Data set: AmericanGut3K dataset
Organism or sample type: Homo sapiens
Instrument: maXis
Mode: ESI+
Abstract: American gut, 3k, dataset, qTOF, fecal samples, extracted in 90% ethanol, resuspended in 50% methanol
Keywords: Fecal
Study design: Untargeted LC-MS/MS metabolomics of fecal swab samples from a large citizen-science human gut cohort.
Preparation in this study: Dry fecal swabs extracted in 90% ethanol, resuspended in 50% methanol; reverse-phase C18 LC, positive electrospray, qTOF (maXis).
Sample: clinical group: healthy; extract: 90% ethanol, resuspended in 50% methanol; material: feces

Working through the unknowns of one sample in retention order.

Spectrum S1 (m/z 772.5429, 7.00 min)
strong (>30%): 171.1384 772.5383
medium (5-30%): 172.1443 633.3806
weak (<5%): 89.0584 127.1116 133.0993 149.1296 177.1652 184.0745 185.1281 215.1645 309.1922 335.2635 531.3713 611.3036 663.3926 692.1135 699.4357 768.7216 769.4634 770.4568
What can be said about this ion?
[M+NH4]+ of C38H74O14; a weak lead is CCCCCCCC(=O)OCCOCCOCCOCCOCCOCCOCCOCCOCCOCCOCCOC(=O)CCCCCCC or something close to it. This scan alone may not settle the call.
Peak assignments: 171.1384 = C10H19O2+; 772.5383 = precursor
Structure candidates for C38H74O14 [M+NH4]+, most likely first: CCCCCCCC(=O)OCCOCCOCCOCCOCCOCCOCCOCCOCCOCCOCCOC(=O)CCCCCCC (23%); CCCCCCCCCC(=O)OCCOCCOCCOCCOCCOCCOCCOCCOCCOCCOCCOC(=O)CCCCC (19%); CCCCCCCC(=O)OCCOCCOCCOCCOCCOCCOCCOCCOCCOCCOCCOC(=O)C(CC)CCCC (11%); CCCCC(CC)C(=O)OCCOCCOCCOCCOCCOCCOCCOCCOCCOCCOCCOC(=O)C(CC)CCCC (4%); something else (43%)

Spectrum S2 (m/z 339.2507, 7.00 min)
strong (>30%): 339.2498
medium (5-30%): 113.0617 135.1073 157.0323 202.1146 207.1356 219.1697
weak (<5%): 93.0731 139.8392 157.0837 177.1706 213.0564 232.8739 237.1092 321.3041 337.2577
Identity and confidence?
Ion formula probably C18H36NaO4+. This scan alone may not settle the call.

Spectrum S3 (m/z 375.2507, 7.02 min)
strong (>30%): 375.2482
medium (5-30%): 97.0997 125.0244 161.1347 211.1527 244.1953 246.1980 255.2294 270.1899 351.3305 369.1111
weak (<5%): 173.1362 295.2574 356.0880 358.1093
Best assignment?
Ion formula probably C21H36NaO4+. This ion alone may not settle the call.

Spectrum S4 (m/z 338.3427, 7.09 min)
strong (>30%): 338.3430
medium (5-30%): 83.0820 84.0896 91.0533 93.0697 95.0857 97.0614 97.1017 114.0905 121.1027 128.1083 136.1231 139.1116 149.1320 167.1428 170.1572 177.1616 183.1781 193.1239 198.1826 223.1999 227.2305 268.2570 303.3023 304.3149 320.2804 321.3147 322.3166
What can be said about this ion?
Tentatively the lipid FA 22:1 amide (C22H43NO, [M+H]+).

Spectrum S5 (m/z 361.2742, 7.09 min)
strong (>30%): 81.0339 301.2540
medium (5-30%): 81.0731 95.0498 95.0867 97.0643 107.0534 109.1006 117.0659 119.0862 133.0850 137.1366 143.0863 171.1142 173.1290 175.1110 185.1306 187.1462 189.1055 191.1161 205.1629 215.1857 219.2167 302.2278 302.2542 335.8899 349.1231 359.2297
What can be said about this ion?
The ion is C23H37O3+. This scan alone may not settle the call.

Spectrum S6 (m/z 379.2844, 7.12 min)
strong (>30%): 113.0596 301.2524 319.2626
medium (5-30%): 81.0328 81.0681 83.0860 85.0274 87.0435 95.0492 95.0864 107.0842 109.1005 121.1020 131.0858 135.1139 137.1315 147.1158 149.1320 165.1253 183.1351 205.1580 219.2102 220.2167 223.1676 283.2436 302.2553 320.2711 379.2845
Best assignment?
[M+H]+ of C23H38O4; a weak lead is Persenone A, CCCCCC=CCC=CCCCCCC=CC(=O)CC(O)COC(C)=O or something close to it.
Peak assignments: 81.0328 = C5H5O+; 83.0860 = C6H11+; 85.0274 = C4H5O2+; 87.0435 = C4H7O2+; 95.0492 = C6H7O+; 95.0864 = C7H11+; 109.1005 = C8H13+; 113.0596 = C6H9O2+; 131.0858 = C10H11+; 137.1315 = C10H17+; 147.1158 = C11H15+; 149.1320 = C11H17+; 205.1580 = C14H21O+; 219.2102 = C16H27+; 223.1676 = C14H23O2+; 301.2524 = C21H33O+; 319.2626 = C21H35O2+; 379.2845 = precursor
Structure candidates for C23H38O4 [M+H]+, most likely first: Persenone A, CCCCCC=CCC=CCCCCCC=CC(=O)CC(O)COC(C)=O (51%); something else (49%)

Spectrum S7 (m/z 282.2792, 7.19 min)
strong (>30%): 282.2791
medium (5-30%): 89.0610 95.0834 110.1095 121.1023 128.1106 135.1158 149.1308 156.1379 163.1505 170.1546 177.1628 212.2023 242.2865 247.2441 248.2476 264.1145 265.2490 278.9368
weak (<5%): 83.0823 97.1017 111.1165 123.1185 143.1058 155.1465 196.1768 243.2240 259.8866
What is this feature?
Ion formula probably C18H36NO+. This scan alone may not settle the call.

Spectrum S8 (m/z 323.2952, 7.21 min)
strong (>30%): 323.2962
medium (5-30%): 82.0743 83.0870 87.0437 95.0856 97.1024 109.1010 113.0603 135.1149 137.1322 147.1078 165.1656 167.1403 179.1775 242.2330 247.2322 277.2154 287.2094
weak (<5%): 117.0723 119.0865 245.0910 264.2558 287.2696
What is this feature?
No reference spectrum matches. No formula scored well. Fragments with one fitting formula: 137.1322 C10H17+, 113.0603 C6H9O2+, 109.1010 C8H13+, 95.0856 C7H11+, 87.0437 C4H7O2+.

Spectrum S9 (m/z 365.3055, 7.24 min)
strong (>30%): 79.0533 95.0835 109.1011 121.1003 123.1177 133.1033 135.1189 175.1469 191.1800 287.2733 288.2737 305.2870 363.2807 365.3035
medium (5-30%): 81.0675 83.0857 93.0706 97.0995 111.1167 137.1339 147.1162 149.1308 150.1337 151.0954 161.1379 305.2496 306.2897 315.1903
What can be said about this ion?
The ion is C23H41O3+.

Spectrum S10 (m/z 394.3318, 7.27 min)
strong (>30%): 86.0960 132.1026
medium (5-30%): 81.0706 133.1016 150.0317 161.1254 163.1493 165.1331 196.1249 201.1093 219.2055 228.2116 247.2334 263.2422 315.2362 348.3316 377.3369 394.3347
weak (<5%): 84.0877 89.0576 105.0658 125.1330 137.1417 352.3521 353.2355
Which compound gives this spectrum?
Tentatively the lipid FA 18:2 amide of leucine (C24H43NO3, [M+H]+). This scan alone may not settle the call.
Peak assignments: 81.0706 = C6H9+; 86.0960 = C5H12N+; 125.1330 = C9H17+; 132.1026 = C6H14NO2+; 133.1016 = C10H13+; 394.3347 = precursor

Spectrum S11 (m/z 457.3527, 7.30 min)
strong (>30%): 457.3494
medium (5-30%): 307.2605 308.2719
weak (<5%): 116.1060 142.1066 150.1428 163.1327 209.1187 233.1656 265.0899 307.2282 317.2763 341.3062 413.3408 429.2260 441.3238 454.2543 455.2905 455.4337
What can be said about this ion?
The ion is C26H49O6+. This scan alone may not settle the call.

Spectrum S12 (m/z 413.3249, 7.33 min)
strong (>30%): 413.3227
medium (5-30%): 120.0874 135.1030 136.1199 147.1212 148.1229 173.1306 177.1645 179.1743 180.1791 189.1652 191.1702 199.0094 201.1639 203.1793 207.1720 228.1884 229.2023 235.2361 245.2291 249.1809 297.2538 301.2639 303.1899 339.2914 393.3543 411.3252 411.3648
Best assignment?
Ion formula probably C24H45O5+. This scan alone may not settle the call.

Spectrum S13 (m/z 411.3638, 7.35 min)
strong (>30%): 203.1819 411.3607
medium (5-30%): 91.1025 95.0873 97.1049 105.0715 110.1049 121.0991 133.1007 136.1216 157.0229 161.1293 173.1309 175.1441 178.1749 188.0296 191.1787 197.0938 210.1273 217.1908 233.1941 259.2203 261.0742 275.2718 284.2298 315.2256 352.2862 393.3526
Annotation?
The ion is C29H47O+. This scan alone may not settle the call. Much of the strong signal is not assigned to this ion.

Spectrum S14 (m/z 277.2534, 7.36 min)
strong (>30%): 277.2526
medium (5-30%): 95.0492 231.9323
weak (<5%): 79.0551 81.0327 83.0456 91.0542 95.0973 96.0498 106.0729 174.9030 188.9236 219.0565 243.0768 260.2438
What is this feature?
Ion formula probably C19H33O+.
Peak assignments: 81.0327 = C5H5O+; 91.0542 = C7H7+; 95.0492 = C6H7O+; 277.2526 = precursor

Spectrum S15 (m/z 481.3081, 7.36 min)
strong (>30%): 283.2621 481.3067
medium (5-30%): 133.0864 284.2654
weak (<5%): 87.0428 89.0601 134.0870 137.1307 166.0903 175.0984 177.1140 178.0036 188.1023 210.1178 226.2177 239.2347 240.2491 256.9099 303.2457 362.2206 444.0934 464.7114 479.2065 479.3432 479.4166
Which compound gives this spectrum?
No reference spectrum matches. No formula scored well. Fragments with one fitting formula: 133.0864 C6H13O3+, 89.0601 C4H9O2+.
